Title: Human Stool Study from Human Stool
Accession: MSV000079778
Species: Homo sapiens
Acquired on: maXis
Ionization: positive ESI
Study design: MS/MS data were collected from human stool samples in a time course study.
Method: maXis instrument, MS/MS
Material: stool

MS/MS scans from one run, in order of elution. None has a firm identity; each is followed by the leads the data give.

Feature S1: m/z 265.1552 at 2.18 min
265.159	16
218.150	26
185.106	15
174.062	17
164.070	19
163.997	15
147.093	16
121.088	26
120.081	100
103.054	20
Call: Ion C14H21N2O3+, likely [M+H]+ of C14H20N2O3; structure open.

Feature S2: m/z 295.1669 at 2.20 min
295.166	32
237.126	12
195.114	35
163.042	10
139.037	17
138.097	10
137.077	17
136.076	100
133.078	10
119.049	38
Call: [M+H]+ of C15H22N2O4; probably H-Tyr-Ile-OH, CCC(C)C(NC(=O)C(N)Cc1ccc(O)cc1)C(=O)O or a near isomer.
Assigned peaks: 295.166: C15H23N2O4+ (precursor); 195.114: C10H15N2O2+; 136.076: C8H10NO+; 119.049: C8H7O+
Ranked candidates for C15H22N2O4 [M+H]+: H-Tyr-Leu-OH, CC(C)CC(NC(=O)C(N)Cc1ccc(O)cc1)C(=O)O 9%; H-Tyr-Ile-OH, CCC(C)C(NC(=O)C(N)Cc1ccc(O)cc1)C(=O)O 8%; H-Leu-Tyr-OH, CC(C)CC(N)C(=O)NC(Cc1ccc(O)cc1)C(=O)O 4%; not listed 79%

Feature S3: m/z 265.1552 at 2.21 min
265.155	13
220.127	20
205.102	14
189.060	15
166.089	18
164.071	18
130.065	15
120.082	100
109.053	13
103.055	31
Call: Ion C14H21N2O3+, likely [M+H]+ of C14H20N2O3; structure open.
Assigned peaks: 265.155: C14H21N2O3+ (precursor); 164.071: C9H10NO2+; 130.065: C9H8N+; 120.082: C8H10N+; 109.053: C6H7NO+•; 103.055: C8H7+

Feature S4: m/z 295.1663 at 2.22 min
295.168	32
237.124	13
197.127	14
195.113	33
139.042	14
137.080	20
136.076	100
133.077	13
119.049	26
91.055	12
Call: [M+H]+ of C15H22N2O4; probably H-Tyr-Leu-OH, CC(C)CC(NC(=O)C(N)Cc1ccc(O)cc1)C(=O)O or a near isomer.
Assigned peaks: 295.168: C15H23N2O4+ (precursor); 237.124: C12H17N2O3+ (loss of C3H6O); 195.113: C10H15N2O2+; 136.076: C8H10NO+; 133.077: C8H9N2+; 119.049: C8H7O+; 91.055: C7H7+
Ranked candidates for C15H22N2O4 [M+H]+: H-Tyr-Ile-OH, CCC(C)C(NC(=O)C(N)Cc1ccc(O)cc1)C(=O)O 7%; H-Tyr-Leu-OH, CC(C)CC(NC(=O)C(N)Cc1ccc(O)cc1)C(=O)O 5%; 2-(6-aminohexanoylamino)-3-(4-hydroxyphenyl)propanoic acid, NCCCCCC(=O)NC(Cc1ccc(O)cc1)C(=O)O 4%; not listed 84%

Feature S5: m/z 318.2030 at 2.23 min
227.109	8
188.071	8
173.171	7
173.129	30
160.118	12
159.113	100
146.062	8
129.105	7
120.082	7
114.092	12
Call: Tentative composition C14H28N3O5+.
Assigned peaks: 173.129: C8H17N2O2+; 159.113: C7H15N2O2+; 120.082: C8H10N+; 114.092: C6H12NO+
Ranked candidates for C14H27N3O5 [M+H]+: Ser-Val-Leu, CC(C)CC(NC(=O)C(NC(=O)C(N)CO)C(C)C)C(=O)O 14%; Ser-Val-Ile, CCC(C)C(NC(=O)C(NC(=O)C(N)CO)C(C)C)C(=O)O 4%; Leu-Ser-Val, CC(C)CC(N)C(=O)NC(CO)C(=O)NC(C(=O)O)C(C)C 3%; not listed 79%

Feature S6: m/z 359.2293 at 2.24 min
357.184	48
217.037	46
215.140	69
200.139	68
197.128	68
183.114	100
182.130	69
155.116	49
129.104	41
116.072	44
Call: Tentative composition C16H31N4O5+. The call may need more than this one scan.
Assigned peaks: 215.140: C10H19N2O3+; 200.139: C9H18N3O2+; 197.128: C10H17N2O2+; 183.114: C9H15N2O2+

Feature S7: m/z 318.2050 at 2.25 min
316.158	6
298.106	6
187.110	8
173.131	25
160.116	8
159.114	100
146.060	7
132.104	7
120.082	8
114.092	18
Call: Ion C14H28N3O5+, likely [M+H]+ of C14H27N3O5; structure open. A better scan would help confirm this.
Assigned peaks: 159.114: C7H15N2O2+; 146.060: C9H8NO+; 114.092: C6H12NO+
Ranked candidates for C14H27N3O5 [M+H]+: Ser-Val-Leu, CC(C)CC(NC(=O)C(NC(=O)C(N)CO)C(C)C)C(=O)O 6%; Val-Ser-Ile, CCC(C)C(NC(=O)C(CO)NC(=O)C(N)C(C)C)C(=O)O 5%; Ser-Val-Ile, CCC(C)C(NC(=O)C(NC(=O)C(N)CO)C(C)C)C(=O)O 5%; not listed 84%

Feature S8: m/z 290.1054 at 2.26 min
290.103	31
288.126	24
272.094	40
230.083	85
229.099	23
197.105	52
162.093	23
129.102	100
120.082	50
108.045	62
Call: Losses from the precursor: H2O to 272.094, C2H4O2 to 230.083. Low-mass fragments fit 120.082 C8H10N+. Commonly read as 120.082 (phenylalanine immonium), though other structures fit.

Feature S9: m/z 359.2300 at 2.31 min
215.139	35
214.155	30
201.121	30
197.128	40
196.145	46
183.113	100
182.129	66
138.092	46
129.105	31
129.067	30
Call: Tentative composition C16H31N4O5+.
Assigned peaks: 215.139: C10H19N2O3+; 214.155: C10H20N3O2+; 197.128: C10H17N2O2+; 196.145: C10H18N3O+; 183.113: C9H15N2O2+; 182.129: C9H16N3O+; 138.092: C8H12NO+

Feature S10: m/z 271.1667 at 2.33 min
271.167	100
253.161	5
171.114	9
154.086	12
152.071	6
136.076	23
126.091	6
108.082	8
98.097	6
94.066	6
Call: Low-mass fragments fit 136.076 C8H10NO+, 98.097 C6H12N+, 94.066 C6H8N+. Commonly read as 136.076 (tyrosine immonium), though other structures fit. Formula candidates: C13H23N2O4+, score 0.26.

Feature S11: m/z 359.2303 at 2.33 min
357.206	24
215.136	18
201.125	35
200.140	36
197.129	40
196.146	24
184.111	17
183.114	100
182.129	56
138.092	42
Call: Tentative composition C16H31N4O5+. Another ion of the same compound would help confirm this.
Assigned peaks: 200.140: C9H18N3O2+; 197.129: C10H17N2O2+; 184.111: C13H14N+; 183.114: C9H15N2O2+; 182.129: C9H16N3O+; 138.092: C8H12NO+

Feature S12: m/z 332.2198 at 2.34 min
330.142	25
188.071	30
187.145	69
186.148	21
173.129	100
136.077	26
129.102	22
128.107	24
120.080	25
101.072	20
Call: Composition C15H30N3O5+; not identified further. A better scan would help confirm this.

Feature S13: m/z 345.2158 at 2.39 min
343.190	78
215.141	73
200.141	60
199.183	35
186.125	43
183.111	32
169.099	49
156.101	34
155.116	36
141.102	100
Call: Ion C15H29N4O5+, likely [M+H]+ of C15H28N4O5; structure open. A better scan would help confirm this.
Assigned peaks: 215.141: C13H17N3+•; 186.125: C8H16N3O2+; 156.101: C8H14NO2+; 141.102: C7H13N2O+
Ranked candidates for C15H28N4O5 [M+H]+: Asn-Val-Leu, CC(C)CC(NC(=O)C(NC(=O)C(N)CC(N)=O)C(C)C)C(=O)O 15%; Asn-Val-Ile, CCC(C)C(NC(=O)C(NC(=O)C(N)CC(N)=O)C(C)C)C(=O)O 4%; not listed 81%

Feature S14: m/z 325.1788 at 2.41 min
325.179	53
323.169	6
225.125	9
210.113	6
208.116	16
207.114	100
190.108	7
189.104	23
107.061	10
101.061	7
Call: Tentative composition C16H25N2O5+.
Assigned peaks: 325.179: C16H25N2O5+ (precursor); 210.113: C11H16NO3+; 207.114: C11H15N2O2+; 107.061: C6H7N2+; 101.061: C5H9O2+

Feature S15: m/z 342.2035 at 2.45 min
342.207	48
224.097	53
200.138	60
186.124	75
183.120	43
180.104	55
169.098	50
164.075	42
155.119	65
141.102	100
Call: Tentative composition C16H28N3O5+. Another ion of the same compound would help confirm this.

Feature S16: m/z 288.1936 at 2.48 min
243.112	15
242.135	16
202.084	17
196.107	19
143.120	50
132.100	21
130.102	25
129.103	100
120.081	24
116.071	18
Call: Ion C13H26N3O4+, likely [M+H]+ of C13H25N3O4; structure open.

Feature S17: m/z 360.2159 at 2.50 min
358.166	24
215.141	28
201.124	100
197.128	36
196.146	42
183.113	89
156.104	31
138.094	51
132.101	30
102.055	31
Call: Ion C16H30N3O6+, likely [M+H]+ of C16H29N3O6; structure open. A better scan would help confirm this.
Assigned peaks: 215.141: C13H17N3+•; 201.124: C9H17N2O3+; 197.128: C10H17N2O2+; 183.113: C9H15N2O2+; 132.101: C6H14NO2+; 102.055: C4H8NO2+

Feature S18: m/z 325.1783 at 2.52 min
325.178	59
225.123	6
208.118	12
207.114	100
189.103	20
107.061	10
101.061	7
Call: Tentative composition C16H25N2O5+. A better scan would help confirm this.
Assigned peaks: 325.178: C16H25N2O5+ (precursor); 225.123: C11H17N2O3+; 207.114: C11H15N2O2+; 189.103: C11H13N2O+; 107.061: C6H7N2+; 101.061: C5H9O2+

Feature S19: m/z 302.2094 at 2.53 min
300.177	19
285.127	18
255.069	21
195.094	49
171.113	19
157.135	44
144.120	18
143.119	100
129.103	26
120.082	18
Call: Tentative composition C14H28N3O4+. A better scan would help confirm this. Some main peaks are unassigned, so the spectrum may be mixed.

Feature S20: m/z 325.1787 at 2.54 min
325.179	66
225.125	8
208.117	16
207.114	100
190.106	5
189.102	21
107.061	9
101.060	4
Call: Formula candidates: C16H25N2O5+, score 0.11.

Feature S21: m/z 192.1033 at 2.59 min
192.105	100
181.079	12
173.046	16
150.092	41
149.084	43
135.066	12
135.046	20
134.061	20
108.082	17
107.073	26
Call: Losses from the precursor: C2H2O to 150.092. Formula candidates: C11H14NO2+, score 0.89. If right, neutral C11H13NO2, [M+H]+. If C11H14NO2+: fragment formulas: 150.092 C9H12NO+, 134.061 C8H8NO+.

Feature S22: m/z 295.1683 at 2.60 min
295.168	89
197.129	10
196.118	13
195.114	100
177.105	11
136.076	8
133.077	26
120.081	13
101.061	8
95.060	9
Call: Tentative composition C15H23N2O4+.
Assigned peaks: 295.168: C15H23N2O4+ (precursor); 197.129: C10H17N2O2+ (loss of C5H6O2); 195.114: C10H15N2O2+; 136.076: C8H10NO+; 133.077: C8H9N2+; 120.081: C8H10N+; 95.060: C5H7N2+

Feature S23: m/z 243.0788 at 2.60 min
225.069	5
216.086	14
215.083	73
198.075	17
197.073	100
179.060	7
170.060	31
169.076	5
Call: Composition C13H11N2O3+; not identified further. A better scan would help confirm this.

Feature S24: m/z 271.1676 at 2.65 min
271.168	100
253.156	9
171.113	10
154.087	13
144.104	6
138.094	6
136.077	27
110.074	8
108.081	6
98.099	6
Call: Losses from the precursor: H2O to 253.156. Low-mass fragments fit 154.087 C8H12NO2+, 136.077 C8H10NO+, 108.081 C7H10N+. Commonly read as 136.077 (tyrosine immonium), though other structures fit. Formula candidates: C13H23N2O4+, score 0.18.

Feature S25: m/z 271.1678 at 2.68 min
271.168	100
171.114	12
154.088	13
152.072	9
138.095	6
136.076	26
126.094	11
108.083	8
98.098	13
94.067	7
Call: Tentative composition C13H23N2O4+. A better scan would help confirm this.

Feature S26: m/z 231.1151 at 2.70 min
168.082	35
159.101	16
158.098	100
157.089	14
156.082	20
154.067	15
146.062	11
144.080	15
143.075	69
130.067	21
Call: Composition C13H15N2O2+; not identified further.

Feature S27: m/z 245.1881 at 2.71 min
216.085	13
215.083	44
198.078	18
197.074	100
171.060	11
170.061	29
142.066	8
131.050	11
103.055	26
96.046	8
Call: Unknown.

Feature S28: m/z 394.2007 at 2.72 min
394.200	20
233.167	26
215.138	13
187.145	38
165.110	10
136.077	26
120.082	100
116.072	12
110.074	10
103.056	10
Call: Tentative composition C19H28N3O6+. A better scan would help confirm this.
Assigned peaks: 394.200: C19H28N3O6+ (precursor); 215.138: C10H19N2O3+; 187.145: C9H19N2O2+; 136.077: C8H10NO+; 120.082: C8H10N+; 116.072: C5H10NO2+

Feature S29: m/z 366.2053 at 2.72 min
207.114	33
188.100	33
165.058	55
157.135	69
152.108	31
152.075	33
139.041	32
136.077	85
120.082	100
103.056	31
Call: Tentative composition C18H28N3O5+. A better scan would help confirm this.
Assigned peaks: 207.114: C11H15N2O2+; 165.058: C12H7N+•; 157.135: C8H17N2O+; 152.108: C9H14NO+; 136.077: C8H10NO+; 120.082: C8H10N+
Ranked candidates for C18H27N3O5 [M+H]+: Phe-Ser-Leu, CC(C)CC(NC(=O)C(CO)NC(=O)C(N)Cc1ccccc1)C(=O)O 10%; Phe-Ser-Ile, CCC(C)C(NC(=O)C(CO)NC(=O)C(N)Cc1ccccc1)C(=O)O 8%; Phe-Leu-Ser, CC(C)CC(NC(=O)C(N)Cc1ccccc1)C(=O)NC(CO)C(=O)O 8%; Ser-Phe-Ile, CCC(C)C(NC(=O)C(Cc1ccccc1)NC(=O)C(N)CO)C(=O)O 4%; Phe-Ile-Ser, CCC(C)C(NC(=O)C(N)Cc1ccccc1)C(=O)NC(CO)C(=O)O 3%; not listed 67%

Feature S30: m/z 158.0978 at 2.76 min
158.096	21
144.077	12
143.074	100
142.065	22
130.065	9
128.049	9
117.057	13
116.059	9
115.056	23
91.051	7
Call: Ion C11H12N+, likely [M+H]+ of C11H11N; structure open. A better scan would help confirm this.
Assigned peaks: 158.096: C11H12N+ (precursor); 143.074: C10H9N+•; 142.065: C10H8N+ (loss of CH4); 130.065: C9H8N+ (loss of C2H4); 128.049: C9H6N+ (loss of C2H6); 117.057: C8H7N+•

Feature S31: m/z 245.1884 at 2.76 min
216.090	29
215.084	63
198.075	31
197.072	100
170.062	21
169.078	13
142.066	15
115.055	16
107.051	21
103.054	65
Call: Tentative composition C12H25N2O3+. A better scan would help confirm this. Some main peaks are unassigned, so the spectrum may be mixed.

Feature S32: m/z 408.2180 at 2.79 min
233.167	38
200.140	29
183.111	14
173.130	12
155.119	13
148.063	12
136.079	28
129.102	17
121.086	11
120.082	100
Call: Low-mass fragments fit 155.119 C8H15N2O+, 120.082 C8H10N+. Commonly read as 120.082 (phenylalanine immonium), though other structures fit.

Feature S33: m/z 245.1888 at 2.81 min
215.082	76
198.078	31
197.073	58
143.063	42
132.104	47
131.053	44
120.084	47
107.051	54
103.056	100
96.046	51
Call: Tentative composition C12H25N2O3+. A better scan would help confirm this. Some main peaks are unassigned, so the spectrum may be mixed.

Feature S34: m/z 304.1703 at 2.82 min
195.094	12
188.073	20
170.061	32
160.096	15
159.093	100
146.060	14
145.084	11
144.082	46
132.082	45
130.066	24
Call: Low-mass fragments fit 132.082 C9H10N+, 130.066 C9H8N+. Commonly read as 130.066 (indole methylene), though other structures fit.
